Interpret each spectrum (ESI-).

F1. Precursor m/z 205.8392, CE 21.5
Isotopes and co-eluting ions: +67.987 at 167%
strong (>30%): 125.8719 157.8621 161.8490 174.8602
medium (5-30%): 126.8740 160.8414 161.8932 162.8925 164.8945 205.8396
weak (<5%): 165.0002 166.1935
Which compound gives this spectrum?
Likely inorganic or metal-containing ion. Estimated probability 0.80. RT = 33.6 min

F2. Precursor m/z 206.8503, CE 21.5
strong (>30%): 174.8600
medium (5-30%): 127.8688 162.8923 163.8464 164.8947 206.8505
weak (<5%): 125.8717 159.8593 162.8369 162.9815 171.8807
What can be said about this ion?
Likely inorganic or metal-containing ion. Estimated probability 0.80. The spectrum may be mixed. RT = 33.6 min

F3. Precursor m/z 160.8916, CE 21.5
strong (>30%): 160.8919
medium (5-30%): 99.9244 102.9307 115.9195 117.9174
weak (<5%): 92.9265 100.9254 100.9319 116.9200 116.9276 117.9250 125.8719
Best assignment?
Likely inorganic or metal-containing ion. Estimated probability 0.80. The spectrum may be mixed. RT = 33.6 min

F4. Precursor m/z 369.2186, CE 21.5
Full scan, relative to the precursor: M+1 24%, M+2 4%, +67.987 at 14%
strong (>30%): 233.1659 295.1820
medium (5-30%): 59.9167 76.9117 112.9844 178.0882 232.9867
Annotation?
Ranked ion formulas (unconfirmed): C22H29N2O3-, score 0.79. If right, neutral C22H30N2O3, [M-H]-. Under C22H29N2O3-: fragments: 295.1820 C19H23N2O-, 233.1659 C14H21N2O-, 178.0882 C10H12NO2-. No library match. RT = 33.6 min

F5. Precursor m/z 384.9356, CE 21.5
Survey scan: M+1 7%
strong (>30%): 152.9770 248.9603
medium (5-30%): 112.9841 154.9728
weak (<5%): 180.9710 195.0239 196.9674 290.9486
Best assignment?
Likely inorganic or metal-containing ion. Estimated probability 0.80. RT = 33.6 min

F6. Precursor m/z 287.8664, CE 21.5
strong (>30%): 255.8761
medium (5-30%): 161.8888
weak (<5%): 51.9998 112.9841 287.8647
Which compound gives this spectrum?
Likely inorganic or metal-containing ion. This scan alone may not settle the call. Estimated probability 0.78. RT = 33.6 min

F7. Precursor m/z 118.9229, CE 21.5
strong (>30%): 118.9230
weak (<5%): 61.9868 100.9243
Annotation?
Likely inorganic or metal-containing ion. This scan alone may not settle the call. Estimated probability 0.78. RT = 33.6 min

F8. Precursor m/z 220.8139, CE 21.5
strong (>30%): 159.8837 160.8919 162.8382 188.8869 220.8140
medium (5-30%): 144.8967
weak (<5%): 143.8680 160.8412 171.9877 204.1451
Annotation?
Likely inorganic or metal-containing ion. Estimated probability 0.80. The spectrum may be mixed. RT = 33.6 min

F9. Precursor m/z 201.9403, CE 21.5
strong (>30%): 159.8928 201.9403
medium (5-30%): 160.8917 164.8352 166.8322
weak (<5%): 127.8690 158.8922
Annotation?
Likely inorganic or metal-containing ion. Estimated probability 0.80. RT = 33.6 min

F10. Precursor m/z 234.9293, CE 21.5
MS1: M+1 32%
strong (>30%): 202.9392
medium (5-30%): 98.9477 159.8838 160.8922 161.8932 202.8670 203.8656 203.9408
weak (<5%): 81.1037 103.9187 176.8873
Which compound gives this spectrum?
Likely inorganic or metal-containing ion. Estimated probability 0.80. RT = 33.7 min

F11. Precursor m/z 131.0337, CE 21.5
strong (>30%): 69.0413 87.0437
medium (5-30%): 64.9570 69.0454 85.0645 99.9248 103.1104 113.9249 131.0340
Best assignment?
Precursor loses CO2 to 87.0437. Formula: undetermined. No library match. The spectrum may be mixed. RT = 33.7 min

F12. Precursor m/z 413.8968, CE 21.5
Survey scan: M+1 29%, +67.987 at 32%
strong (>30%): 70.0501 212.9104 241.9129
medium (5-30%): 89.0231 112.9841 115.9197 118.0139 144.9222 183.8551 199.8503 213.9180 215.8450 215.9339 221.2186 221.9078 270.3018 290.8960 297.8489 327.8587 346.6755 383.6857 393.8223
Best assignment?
Likely inorganic or metal-containing ion. Estimated probability 0.80. RT = 33.7 min

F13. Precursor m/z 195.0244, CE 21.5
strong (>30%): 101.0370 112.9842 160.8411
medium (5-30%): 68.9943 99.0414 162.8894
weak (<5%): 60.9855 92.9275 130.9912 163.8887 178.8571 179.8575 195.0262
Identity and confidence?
Likely inorganic or metal-containing ion. Estimated probability 0.80. RT = 33.7 min

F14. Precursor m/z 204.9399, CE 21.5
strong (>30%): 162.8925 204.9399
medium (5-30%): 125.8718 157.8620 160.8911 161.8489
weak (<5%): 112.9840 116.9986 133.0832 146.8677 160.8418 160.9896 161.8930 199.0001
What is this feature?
Likely inorganic or metal-containing ion. Estimated probability 0.80. RT = 33.7 min

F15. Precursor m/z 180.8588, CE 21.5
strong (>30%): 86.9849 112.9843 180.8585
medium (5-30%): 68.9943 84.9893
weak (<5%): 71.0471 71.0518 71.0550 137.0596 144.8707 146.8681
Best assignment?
Likely inorganic or metal-containing ion. Estimated probability 0.80. The spectrum may be mixed. RT = 33.7 min

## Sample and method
Organism: Solanum lycopersicum
Instrument: Thermo Q Exactive Plus Orbitrap
Strain: Moneymaker
Treatment: control (no waterlogging)
Method: C30 reversed phase, negative mode
Extract: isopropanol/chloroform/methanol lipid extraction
Material: roots
Data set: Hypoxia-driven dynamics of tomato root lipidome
